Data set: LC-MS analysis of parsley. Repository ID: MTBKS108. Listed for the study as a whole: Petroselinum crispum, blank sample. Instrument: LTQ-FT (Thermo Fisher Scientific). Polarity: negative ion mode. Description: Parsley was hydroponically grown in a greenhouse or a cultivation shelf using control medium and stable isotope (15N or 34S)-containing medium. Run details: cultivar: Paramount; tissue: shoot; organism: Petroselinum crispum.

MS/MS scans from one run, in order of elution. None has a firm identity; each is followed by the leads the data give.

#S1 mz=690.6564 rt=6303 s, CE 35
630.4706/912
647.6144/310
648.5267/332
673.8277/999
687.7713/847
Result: Likely inorganic or metal-containing ion. Estimated probability 0.65.

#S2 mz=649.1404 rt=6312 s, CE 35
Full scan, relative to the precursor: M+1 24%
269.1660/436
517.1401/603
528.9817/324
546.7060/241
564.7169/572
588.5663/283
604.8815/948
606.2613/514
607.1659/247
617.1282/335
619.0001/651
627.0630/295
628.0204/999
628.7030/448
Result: Tentative composition C29H29O17-. Much of the strong signal is not assigned to this ion.

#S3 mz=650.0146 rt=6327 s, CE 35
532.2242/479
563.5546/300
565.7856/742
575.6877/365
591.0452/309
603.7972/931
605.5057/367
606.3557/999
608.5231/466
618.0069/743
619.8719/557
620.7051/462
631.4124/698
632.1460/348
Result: Likely inorganic or metal-containing ion. Estimated probability 0.65.

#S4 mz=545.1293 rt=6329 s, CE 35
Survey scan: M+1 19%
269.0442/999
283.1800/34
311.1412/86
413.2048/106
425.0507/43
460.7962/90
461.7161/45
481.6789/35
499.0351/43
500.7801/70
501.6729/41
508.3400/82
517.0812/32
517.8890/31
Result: Tentative composition C26H25O13-.

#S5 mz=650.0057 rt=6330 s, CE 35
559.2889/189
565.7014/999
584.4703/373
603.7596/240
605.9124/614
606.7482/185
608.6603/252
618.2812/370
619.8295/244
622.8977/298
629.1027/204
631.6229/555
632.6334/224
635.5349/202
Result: Likely inorganic or metal-containing ion. Estimated probability 0.65.
